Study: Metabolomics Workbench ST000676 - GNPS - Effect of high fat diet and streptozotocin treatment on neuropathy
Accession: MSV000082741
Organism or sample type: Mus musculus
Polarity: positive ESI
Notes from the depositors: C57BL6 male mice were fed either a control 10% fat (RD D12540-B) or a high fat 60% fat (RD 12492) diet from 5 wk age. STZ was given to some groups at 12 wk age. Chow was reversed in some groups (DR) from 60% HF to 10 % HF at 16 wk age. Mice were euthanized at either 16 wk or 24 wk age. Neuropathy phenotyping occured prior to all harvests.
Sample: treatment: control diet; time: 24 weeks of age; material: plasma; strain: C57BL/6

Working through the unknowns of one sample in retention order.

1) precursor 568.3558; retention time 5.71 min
327.0792 → 56 <C18H16O4P+>
383.1417 → 143 <C22H24O4P+>
439.2040 → 431 <C26H32O4P+>
495.2655 → 352 <C30H40O4P+>
551.3319 → 1000 <C34H48O4P+>
568.3542 → 169 <C34H51NO4P+ precursor>
ID: Likely formula C34H47O4P ([M+NH4]+, ion C34H51NO4P+). Estimated probability 0.90.
Possible structures for C34H47O4P [M+NH4]+ (probability): bis(2,4-ditert-butylphenyl) phenyl phosphate, CC(C)(C)c1ccc(OP(=O)(Oc2ccccc2)Oc2ccc(C(C)(C)C)cc2C(C)(C)C)c(C(C)(C)C)c1, p=0.22 | CC(C)(C)c1ccc(OP(=O)(Oc2ccc(C(C)(C)C)cc2)Oc2ccc(C(C)(C)C)cc2C(C)(C)C)cc1 (in silico), p=0.12 | something else, p=0.66

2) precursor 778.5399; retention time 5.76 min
146.9811 → 20 <C2H5NaO4P+>
573.4902 → 42
595.4717 → 145
719.4651 → 206 <C39H69NaO8P+>
776.0566 → 14
778.5372 → 1000 <C42H78NNaO8P+ precursor>
ID: Ion formula probably C42H78NNaO8P+. Estimated probability 0.51.

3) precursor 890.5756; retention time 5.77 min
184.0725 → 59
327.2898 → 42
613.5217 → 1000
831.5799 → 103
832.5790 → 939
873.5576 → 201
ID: The ion is C46H85NO13P+.

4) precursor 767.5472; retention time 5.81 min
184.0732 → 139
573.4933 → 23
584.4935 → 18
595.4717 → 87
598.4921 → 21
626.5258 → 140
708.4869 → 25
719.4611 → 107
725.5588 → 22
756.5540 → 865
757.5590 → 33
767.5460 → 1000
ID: Ion formula probably C43H77NO8P+. What was isolated is the M+1 isotope of that ion.

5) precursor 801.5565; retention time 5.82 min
219.1741 → 793 <C15H23O+>
728.4653 → 23
784.5300 → 176 <C48H70N3O6+>
801.5555 → 1000 <C48H73N4O6+ precursor>
ID: Tentatively Irganox 3114, CC(C)(C)c1cc(Cn2c(=O)n(Cc3cc(C(C)(C)C)c(O)c(C(C)(C)C)c3)c(=O)n(Cc3cc(C(C)(C)C)c(O)c(C(C)(C)C)c3)c2=O)cc(C(C)(C)C)c1O (C48H69N3O6, [M+NH4]+). Estimated probability 0.65.
Possible structures for C48H69N3O6 [M+NH4]+ (probability): Irganox 3114, CC(C)(C)c1cc(Cn2c(=O)n(Cc3cc(C(C)(C)C)c(O)c(C(C)(C)C)c3)c(=O)n(Cc3cc(C(C)(C)C)c(O)c(C(C)(C)C)c3)c2=O)cc(C(C)(C)C)c1O, p=0.65 | something else, p=0.35

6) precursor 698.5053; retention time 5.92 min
119.0854 → 153 <C9H11+>
135.0803 → 26
267.2689 → 155 <C18H35O+>
395.3191 → 20
413.3285 → 474
518.4865 → 22
529.3922 → 283 <C33H53O5+>
547.4006 → 762 <C33H55O6+>
594.1669 → 23
638.1679 → 95
681.4746 → 1000 <C42H65O7+>
698.5037 → 996 <C42H68NO7+ precursor>
ID: Ion formula probably C42H68NO7+. Estimated probability 0.64.

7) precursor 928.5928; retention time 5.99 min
651.5366 → 1000
911.5707 → 137 <C49H84O13P+>
928.5931 → 586 <C49H87NO13P+ precursor>
ID: A weak lead: PI 40:6, C49H83O13P, [M+NH4]+. Estimated probability 0.58.

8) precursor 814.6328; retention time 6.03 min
184.0732 → 328 <C5H15NO4P+>
673.5208 → 25
756.5584 → 1000 <C42H79NO8P+>
ID: Likely formula C46H88NO8P ([M+H]+, ion C46H89NO8P+). Class: Glycerophospholipids. Estimated probability 0.82.

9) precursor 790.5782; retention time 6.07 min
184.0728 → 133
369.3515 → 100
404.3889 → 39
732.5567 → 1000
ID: Ion formula probably C46H81NO7P+. This scan alone may not settle the call. Much of the strong signal is not assigned to this ion.

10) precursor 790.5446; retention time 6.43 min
184.0730 → 479 <C5H15NO4P+>
550.3314 → 31
649.5221 → 1000 <C43H69O4+>
788.0479 → 32
ID: Ion formula probably C45H77NO8P+. Class: Glycerophospholipids. Estimated probability 0.83.

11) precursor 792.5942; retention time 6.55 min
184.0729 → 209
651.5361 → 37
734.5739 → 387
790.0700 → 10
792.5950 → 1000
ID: Ion formula probably C46H83NO7P+. This scan alone may not settle the call.

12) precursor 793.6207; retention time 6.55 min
184.0732 → 545 <C5H15NO4P+>
185.0765 → 85
652.5338 → 79
734.5685 → 118 <C43H79N2O5P+•>
735.5768 → 1000 <C43H80N2O5P+>
756.5568 → 21
772.5903 → 23
773.5910 → 23
784.5829 → 24
785.5905 → 25
791.0671 → 26
ID: A weak lead: SM 41:5;O2, C46H85N2O6P, [M+H]+. Estimated probability 0.65.

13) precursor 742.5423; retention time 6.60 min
184.0732 → 913 <C5H15NO4P+>
502.3293 → 40 <C26H49NO6P+>
601.5229 → 1000 <C39H69O4+>
740.2063 → 39
ID: Ion formula probably C41H77NO8P+. Estimated probability 0.80.

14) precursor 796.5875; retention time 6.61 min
184.0732 → 189 <C5H15NO4P+>
579.5337 → 21 <C37H71O4+>
580.5419 → 127
779.5671 → 27
794.0466 → 12
796.5892 → 1000 <C45H83NO8P+ precursor>
ID: Ion formula probably C45H83NO8P+. Estimated probability 0.65.

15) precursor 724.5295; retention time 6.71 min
203.1793 → 31 <C15H23+>
266.2846 → 30 <C18H36N+>
269.2270 → 25
279.2689 → 33 <C19H35O+>
361.2752 → 667 <C23H37O3+>
364.2624 → 411
438.3017 → 18
484.2821 → 82 <C25H43NO6P+>
583.5120 → 260 <C39H67O3+>
706.5192 → 34 <C41H73NO6P+>
724.5311 → 1000 <C41H75NO7P+ precursor>
ID: A weak lead: PE O-36:5, C41H74NO7P, [M+H]+. Estimated probability 0.59.

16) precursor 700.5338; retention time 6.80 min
266.2814 → 10
279.2674 → 19 <C19H35O+>
337.2739 → 439 <C21H37O3+>
364.2623 → 218
460.2846 → 32 <C23H43NO6P+>
537.4864 → 14
559.5111 → 126 <C37H67O3+>
682.5237 → 18
700.5309 → 1000 <C39H75NO7P+ precursor>
ID: A weak lead: PE O-34:3, C39H74NO7P, [M+H]+. Estimated probability 0.58.

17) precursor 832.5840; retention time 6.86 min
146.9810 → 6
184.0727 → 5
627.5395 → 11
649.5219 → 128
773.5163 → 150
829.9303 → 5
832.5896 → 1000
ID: The ion is C46H84NNaO8P+. Another ion of the same compound would help confirm this.

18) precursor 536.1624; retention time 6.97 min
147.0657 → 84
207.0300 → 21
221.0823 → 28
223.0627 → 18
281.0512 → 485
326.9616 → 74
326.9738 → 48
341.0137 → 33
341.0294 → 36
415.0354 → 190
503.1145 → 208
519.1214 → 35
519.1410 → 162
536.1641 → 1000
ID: Likely siloxane background ion. Estimated probability 0.95.

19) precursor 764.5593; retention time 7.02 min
184.0734 → 764 <C5H15NO4P+>
387.2945 → 38
579.5374 → 1000
623.5382 → 730
ID: Ion formula probably C44H79NO7P+. Estimated probability 0.64.

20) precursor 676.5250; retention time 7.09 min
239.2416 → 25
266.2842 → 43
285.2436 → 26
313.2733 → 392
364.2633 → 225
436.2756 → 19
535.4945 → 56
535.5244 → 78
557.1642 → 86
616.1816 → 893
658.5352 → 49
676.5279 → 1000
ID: The ion is C37H75NO7P+.

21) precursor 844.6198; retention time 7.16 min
184.0732 → 85
725.5109 → 15
784.5845 → 308
785.5499 → 82 <C45H79NaO7P+>
785.6454 → 13
786.6109 → 524
788.6105 → 38
844.6250 → 1000 <C48H88NNaO7P+ precursor>
ID: A weak lead: PC O-40:5, C48H88NO7P, [M+Na]+. Another ion of the same compound would help confirm this. Estimated probability 0.64.

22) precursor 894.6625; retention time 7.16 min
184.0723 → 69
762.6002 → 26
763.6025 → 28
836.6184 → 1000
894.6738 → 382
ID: Ion formula probably C48H94NO11S+. What was isolated is the M+2 isotope of that ion.

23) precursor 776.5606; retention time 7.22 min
294.3177 → 23
307.3008 → 32 <C21H39O+>
385.2759 → 663
392.2944 → 383
508.2830 → 68 <C27H43NO6P+>
635.5433 → 243 <C43H71O3+>
758.5483 → 42 <C45H77NO6P+>
774.0872 → 15
776.5630 → 1000 <C45H79NO7P+ precursor>
ID: A weak lead: PE O-40:7, C45H78NO7P, [M+H]+. Estimated probability 0.51.

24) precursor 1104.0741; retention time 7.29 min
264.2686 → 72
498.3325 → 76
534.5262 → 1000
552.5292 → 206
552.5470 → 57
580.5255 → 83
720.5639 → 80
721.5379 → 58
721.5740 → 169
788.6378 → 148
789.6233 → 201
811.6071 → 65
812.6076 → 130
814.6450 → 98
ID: Ion formula probably C70H139N2O6+. This scan alone may not settle the call.

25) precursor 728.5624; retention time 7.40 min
294.3133 → 11
307.3017 → 21 <C21H39O+>
337.2753 → 423 <C21H37O3+>
339.2897 → 13
392.2941 → 219
460.2854 → 35 <C23H43NO6P+>
569.5285 → 9
587.5424 → 138 <C39H71O3+>
710.5509 → 16
728.5645 → 1000 <C41H79NO7P+ precursor>
ID: A weak lead: PE O-36:3, C41H78NO7P, [M+H]+. Estimated probability 0.52.

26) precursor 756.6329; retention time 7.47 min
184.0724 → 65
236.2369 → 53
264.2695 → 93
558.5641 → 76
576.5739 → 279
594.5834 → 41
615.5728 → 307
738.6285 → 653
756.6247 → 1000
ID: Candidate ion formulas, none certain: C44H86NO8+ 0.41. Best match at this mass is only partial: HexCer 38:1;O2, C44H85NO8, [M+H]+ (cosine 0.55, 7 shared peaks).

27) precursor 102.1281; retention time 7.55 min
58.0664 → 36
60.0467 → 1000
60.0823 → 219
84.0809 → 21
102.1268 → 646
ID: Ion formula probably C6H16N+.

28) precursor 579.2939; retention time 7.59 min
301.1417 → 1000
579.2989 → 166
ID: Ion formula probably C32H44NaO8+. This scan alone may not settle the call. Estimated probability 0.80.

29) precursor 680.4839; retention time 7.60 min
439.2036 → 41 <C26H32O4P+>
495.2684 → 163 <C30H40O4P+>
551.3307 → 238 <C34H48O4P+>
607.3937 → 394 <C38H56O4P+>
663.4568 → 1000 <C42H64O4P+>
680.4838 → 172 <C42H67NO4P+ precursor>
ID: Likely Tris(2,4-di-tert-butylphenyl)phosphate, CC(C)(C)c1ccc(OP(=O)(Oc2ccc(C(C)(C)C)cc2C(C)(C)C)Oc2ccc(C(C)(C)C)cc2C(C)(C)C)c(C(C)(C)C)c1 (C42H63O4P, [M+NH4]+). Estimated probability 0.73.
Possible structures for C42H63O4P [M+NH4]+ (probability): Tris(2,4-di-tert-butylphenyl)phosphate, CC(C)(C)c1ccc(OP(=O)(Oc2ccc(C(C)(C)C)cc2C(C)(C)C)Oc2ccc(C(C)(C)C)cc2C(C)(C)C)c(C(C)(C)C)c1, p=0.73 | tris(3,5-ditert-butylphenyl) phosphate, CC(C)(C)c1cc(OP(=O)(Oc2cc(C(C)(C)C)cc(C(C)(C)C)c2)Oc2cc(C(C)(C)C)cc(C(C)(C)C)c2)cc(C(C)(C)C)c1, p=0.04 | something else, p=0.23
